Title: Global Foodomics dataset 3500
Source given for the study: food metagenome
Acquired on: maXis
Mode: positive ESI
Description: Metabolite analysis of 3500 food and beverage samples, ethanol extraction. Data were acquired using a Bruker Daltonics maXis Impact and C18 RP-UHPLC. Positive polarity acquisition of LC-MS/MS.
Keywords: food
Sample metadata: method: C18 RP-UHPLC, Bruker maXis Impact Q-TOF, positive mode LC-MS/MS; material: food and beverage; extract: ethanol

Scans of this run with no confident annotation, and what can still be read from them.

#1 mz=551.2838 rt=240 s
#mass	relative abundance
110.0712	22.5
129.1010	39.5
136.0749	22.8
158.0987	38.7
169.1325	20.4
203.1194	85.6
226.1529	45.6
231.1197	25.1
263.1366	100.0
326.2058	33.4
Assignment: Small ions: 110.0712 C5H8N3+. Often a marker: 110.0712 (histidine immonium); isomers are possible. No formula scored well. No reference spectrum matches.

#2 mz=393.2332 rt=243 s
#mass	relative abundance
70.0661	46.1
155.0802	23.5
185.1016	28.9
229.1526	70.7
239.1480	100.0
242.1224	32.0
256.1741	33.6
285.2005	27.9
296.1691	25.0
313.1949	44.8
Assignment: Small ions: 70.0661 C4H8N+. Often a marker: 70.0661 (proline immonium); isomers are possible. No formula scored well. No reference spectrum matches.

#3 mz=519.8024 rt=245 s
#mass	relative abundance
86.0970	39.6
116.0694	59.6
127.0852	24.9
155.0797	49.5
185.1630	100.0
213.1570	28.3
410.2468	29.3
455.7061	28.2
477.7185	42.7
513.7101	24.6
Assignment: Small ions: 86.0970 C5H12N+. Often a marker: 86.0970 (leucine or isoleucine immonium); isomers are possible. No formula scored well. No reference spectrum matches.

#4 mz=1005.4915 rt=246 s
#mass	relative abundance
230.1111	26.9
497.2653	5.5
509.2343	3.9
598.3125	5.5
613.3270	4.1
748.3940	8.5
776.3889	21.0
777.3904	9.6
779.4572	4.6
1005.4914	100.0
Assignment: Ion formula probably C48H77O22+. Another ion of the same compound would help confirm this. Estimated probability 0.65.
Peak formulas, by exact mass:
  m/z 230.1111 C18H14+•
  m/z 509.2343 C33H33O5+
  m/z 613.3270 C31H49O12+
  m/z 748.3940 C36H60O16+•
  m/z 776.3889 C37H60O17+•
  m/z 779.4572 C42H67O13+
  m/z 1005.4914 C48H77O22+ (precursor)

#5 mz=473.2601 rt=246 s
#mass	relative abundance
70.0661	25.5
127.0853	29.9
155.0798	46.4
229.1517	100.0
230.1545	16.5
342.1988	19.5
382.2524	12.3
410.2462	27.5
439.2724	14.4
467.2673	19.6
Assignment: Neutral losses: H2S to 439.2724. Small ions: 70.0661 C4H8N+. Often a marker: 70.0661 (proline immonium); isomers are possible. No formula scored well. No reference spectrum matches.

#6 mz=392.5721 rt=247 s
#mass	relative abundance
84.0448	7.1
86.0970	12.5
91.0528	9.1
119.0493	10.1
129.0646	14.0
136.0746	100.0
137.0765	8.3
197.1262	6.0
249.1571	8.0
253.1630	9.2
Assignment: Small ions: 86.0970 C5H12N+, 84.0448 C4H6NO+. No formula scored well. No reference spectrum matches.

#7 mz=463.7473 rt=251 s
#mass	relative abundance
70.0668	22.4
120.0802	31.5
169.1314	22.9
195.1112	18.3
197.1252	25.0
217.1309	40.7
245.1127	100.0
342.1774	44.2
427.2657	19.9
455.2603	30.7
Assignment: No formula scored well. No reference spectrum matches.

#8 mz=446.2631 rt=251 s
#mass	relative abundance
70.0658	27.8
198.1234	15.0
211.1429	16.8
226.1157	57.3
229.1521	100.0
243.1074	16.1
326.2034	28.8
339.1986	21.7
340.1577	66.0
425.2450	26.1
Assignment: Small ions: 70.0658 C4H8N+. Often a marker: 70.0658 (proline immonium); isomers are possible. No formula scored well. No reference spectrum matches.
